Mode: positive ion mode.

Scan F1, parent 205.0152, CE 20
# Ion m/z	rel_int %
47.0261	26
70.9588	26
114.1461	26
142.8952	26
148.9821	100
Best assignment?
Reads as inorganic or metal-containing ion. Confidence 0.65. tR 1751 s.

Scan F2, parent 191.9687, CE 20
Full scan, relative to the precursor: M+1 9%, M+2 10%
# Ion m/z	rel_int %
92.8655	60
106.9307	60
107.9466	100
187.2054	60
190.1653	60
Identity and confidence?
Reads as inorganic or metal-containing ion. Confidence 0.65. tR 1767 s.

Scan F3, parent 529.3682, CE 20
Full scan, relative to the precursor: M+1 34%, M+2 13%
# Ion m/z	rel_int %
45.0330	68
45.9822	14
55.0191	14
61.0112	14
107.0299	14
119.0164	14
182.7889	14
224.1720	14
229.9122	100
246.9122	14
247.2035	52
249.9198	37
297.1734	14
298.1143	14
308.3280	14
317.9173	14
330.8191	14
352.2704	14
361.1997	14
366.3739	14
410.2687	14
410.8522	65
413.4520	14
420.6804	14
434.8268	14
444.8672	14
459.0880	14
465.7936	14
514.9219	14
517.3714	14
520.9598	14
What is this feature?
By mass alone: 55.0191 C3H3O+, 45.0330 C2H5O+. No confident formula. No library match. tR 1767 s.

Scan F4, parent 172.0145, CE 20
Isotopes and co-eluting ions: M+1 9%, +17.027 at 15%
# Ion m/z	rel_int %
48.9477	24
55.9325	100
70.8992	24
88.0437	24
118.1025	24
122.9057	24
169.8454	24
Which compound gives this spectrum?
Reads as inorganic or metal-containing ion. Confidence 0.65. tR 1750 s.

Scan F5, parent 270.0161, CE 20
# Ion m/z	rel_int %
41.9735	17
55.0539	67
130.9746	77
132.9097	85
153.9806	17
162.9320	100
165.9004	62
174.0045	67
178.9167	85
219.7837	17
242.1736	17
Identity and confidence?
Reads as inorganic or metal-containing ion. Confidence 0.65. The spectrum may be mixed. tR 1749 s.

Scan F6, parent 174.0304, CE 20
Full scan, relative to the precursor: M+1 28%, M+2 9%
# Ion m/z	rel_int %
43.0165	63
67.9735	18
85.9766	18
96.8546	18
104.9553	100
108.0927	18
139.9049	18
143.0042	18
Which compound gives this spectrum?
Reads as inorganic or metal-containing ion. Confidence 0.65. tR 1801 s.

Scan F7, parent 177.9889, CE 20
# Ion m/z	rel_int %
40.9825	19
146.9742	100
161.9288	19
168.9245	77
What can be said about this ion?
Reads as inorganic or metal-containing ion. Confidence 0.65. tR 1761 s.

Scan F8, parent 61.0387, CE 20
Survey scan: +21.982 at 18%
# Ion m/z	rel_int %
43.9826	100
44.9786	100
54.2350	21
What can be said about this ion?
Best ion formula, uncertain: CH5N2O+. Much of the strong signal is not assigned to this ion. tR 1800 s.

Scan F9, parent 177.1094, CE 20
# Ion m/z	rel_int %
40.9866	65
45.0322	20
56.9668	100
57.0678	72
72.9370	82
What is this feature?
By mass alone: 57.0678 C4H9+, 45.0322 C2H5O+. No confident formula. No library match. tR 1801 s.

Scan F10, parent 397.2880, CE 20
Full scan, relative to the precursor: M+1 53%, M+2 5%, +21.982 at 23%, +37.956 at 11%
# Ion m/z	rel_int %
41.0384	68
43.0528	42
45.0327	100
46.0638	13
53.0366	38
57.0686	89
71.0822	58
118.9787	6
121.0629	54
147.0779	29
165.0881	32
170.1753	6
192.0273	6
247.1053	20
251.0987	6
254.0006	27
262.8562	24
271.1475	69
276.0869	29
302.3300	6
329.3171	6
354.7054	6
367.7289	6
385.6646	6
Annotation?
By mass alone: 57.0686 C4H9+, 46.0638 C2H8N+, 45.0327 C2H5O+, 43.0528 C3H7+, 41.0384 C3H5+. No confident formula. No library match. tR 1796 s.

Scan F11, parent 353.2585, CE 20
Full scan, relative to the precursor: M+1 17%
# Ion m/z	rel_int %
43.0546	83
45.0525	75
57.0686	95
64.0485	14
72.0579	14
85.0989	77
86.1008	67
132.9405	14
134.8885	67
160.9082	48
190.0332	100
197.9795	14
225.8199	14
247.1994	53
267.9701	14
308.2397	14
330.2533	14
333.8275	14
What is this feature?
Mass differences fit CH3NO to 308.2397. By mass alone: 85.0989 C6H13+, 57.0686 C4H9+, 43.0546 C3H7+. No confident formula. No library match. tR 1784 s.

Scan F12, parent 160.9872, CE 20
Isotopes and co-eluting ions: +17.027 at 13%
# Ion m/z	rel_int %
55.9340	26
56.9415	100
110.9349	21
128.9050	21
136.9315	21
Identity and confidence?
Reads as inorganic or metal-containing ion. Confidence 0.65. tR 1776 s.

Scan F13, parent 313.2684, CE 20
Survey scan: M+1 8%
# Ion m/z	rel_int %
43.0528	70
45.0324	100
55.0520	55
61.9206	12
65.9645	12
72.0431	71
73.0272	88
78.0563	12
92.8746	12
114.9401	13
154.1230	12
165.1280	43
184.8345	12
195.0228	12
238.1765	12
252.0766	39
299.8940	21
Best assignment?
Composition C19H37O3+; not identified further. A better scan would help confirm this. Confidence 0.91. tR 1802 s.
Peak assignments: 43.0528 C3H7+; 45.0324 C2H5O+; 55.0520 C4H7+; 73.0272 C3H5O2+; 165.1280 C11H17O+

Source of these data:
Organism: Homo sapiens
Mass spectrometer: Bruker TIMS tof MS
Preparation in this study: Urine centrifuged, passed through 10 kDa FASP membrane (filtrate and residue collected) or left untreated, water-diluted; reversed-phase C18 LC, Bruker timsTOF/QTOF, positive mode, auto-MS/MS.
Extract: untreated raw urine
Material: urine
Sample metadata: factor: Metabolite peak Area; sample source: Urine; chromatography: Reversed phase; Bruker Intensity Solo 1.8 C18-2 (2.1 × 100 mm 1.8 μm 90 Å)
Dataset: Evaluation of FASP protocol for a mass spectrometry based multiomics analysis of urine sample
